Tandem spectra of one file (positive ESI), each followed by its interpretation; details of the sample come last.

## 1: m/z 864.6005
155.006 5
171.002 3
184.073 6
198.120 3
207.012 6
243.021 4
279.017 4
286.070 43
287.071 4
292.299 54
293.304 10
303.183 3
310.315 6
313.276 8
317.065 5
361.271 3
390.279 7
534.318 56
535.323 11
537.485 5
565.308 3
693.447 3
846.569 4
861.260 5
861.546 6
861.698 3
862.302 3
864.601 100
Best ion formula, uncertain: C45H87NO12P+. This scan alone may not settle the call. Retention time: 731 s.

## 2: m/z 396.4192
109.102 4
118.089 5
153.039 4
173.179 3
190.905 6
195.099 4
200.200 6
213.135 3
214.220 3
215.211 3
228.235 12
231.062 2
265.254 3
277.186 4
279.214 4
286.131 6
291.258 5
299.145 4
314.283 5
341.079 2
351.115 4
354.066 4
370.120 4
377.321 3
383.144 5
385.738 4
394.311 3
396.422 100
Best ion formula, uncertain: C26H54NO+. Retention time: 776 s.

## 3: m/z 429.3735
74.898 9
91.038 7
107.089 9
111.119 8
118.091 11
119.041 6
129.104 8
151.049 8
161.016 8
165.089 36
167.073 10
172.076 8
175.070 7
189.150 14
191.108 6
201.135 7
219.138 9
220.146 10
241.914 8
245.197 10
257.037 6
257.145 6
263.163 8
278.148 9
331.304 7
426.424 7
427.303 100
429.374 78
Best ion formula, uncertain: C29H49O2+. Some main peaks are unassigned, so the spectrum may be mixed. Retention time: 752 s.

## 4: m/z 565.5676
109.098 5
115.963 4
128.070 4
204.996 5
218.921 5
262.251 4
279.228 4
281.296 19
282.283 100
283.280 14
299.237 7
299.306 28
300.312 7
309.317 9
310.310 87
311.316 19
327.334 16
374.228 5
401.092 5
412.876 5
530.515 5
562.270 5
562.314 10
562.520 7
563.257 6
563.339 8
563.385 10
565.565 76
Best ion formula, uncertain: C36H73N2O2+. This scan alone may not settle the call. Retention time: 775 s.

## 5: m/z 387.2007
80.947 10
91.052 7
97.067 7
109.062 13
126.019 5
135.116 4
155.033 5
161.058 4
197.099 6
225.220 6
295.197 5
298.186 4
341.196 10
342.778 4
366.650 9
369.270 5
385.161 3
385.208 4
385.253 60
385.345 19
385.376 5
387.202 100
Precursor loses CH2O2 to 341.196. Low-mass fragments fit 126.019 C5H4NO3+. Retention time: 775 s.

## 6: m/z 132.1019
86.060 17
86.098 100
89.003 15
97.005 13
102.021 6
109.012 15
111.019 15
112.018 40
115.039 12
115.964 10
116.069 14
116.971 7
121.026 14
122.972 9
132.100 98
Precursor loses C2H6O to 86.060. Low-mass fragments fit 86.098 C5H12N+, 86.060 C4H8NO+. Commonly read as 86.098 (leucine or isoleucine immonium), though other structures fit. Retention time: 730 s.

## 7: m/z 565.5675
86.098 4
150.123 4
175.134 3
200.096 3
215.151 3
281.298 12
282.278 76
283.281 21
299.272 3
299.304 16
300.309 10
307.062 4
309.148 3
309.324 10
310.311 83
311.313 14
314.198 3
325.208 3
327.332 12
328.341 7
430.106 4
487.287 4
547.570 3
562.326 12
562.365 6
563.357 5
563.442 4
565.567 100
[M+H]+ of C36H72N2O2; a weak lead is N-[2-(hexadecanoylamino)ethyl]octadecanamide, CCCCCCCCCCCCCCCCCC(=O)NCCNC(=O)CCCCCCCCCCCCCCC or something close to it. This scan alone may not settle the call. Retention time: 776 s.
Structure candidates for C36H72N2O2 [M+H]+, most likely first: N-[2-(hexadecanoylamino)ethyl]octadecanamide, CCCCCCCCCCCCCCCCCC(=O)NCCNC(=O)CCCCCCCCCCCCCCC: 0.69; something else: 0.31

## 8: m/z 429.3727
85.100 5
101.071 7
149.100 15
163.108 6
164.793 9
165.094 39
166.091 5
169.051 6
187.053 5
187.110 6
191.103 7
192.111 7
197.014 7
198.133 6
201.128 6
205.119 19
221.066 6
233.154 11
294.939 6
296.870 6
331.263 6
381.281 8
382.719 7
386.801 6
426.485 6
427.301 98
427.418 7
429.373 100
Best ion formula, uncertain: C29H49O2+. Retention time: 753 s.

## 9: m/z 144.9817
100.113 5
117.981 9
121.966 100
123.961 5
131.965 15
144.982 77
Likely inorganic or metal-containing ion. Retention time: 780 s.

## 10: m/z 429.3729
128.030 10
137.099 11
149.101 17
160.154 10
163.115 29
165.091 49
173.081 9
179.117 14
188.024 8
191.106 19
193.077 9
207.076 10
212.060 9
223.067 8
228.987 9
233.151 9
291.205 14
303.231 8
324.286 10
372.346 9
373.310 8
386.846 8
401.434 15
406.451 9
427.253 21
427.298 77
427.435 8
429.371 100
Precursor loses C4H8 to 373.310. Best ion formula, uncertain: C29H49O2+. Retention time: 754 s.

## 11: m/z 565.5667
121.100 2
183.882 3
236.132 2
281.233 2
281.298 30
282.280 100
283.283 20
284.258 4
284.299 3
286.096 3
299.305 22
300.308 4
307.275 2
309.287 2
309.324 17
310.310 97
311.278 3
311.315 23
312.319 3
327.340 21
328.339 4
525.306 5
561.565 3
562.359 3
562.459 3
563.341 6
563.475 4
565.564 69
Ion C36H73N2O2+, likely [M+H]+ of C36H72N2O2; structure open. This scan alone may not settle the call. Retention time: 777 s.
Structure candidates for C36H72N2O2 [M+H]+, most likely first: N-[2-(hexadecanoylamino)ethyl]octadecanamide, CCCCCCCCCCCCCCCCCC(=O)NCCNC(=O)CCCCCCCCCCCCCCC: 0.15; N-[4-(hexadecanoylamino)butyl]hexadecanamide, CCCCCCCCCCCCCCCC(=O)NCCCCNC(=O)CCCCCCCCCCCCCCC: 0.10; something else: 0.75

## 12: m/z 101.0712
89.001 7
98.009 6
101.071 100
Best ion formula, uncertain: C4H9N2O+. This scan alone may not settle the call. Retention time: 772 s.

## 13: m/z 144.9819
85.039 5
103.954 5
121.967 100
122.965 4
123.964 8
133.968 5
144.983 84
Likely inorganic or metal-containing ion. Retention time: 781 s.

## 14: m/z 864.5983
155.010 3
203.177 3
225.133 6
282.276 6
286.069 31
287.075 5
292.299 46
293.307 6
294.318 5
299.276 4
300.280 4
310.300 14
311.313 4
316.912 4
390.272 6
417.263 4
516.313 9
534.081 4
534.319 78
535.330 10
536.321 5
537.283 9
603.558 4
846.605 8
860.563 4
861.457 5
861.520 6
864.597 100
Best ion formula, uncertain: C45H87NO12P+. Retention time: 732 s.

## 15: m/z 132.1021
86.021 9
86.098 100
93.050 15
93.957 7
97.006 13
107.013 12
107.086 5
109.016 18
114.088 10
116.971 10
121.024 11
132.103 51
Composition C6H14NO2+; not identified further. Retention time: 731 s.

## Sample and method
Sample origin: Mus musculus
Instrument: Bruker impact HD (Q-TOF)
Material: cecum
Time: embryonic day 17.5
Project: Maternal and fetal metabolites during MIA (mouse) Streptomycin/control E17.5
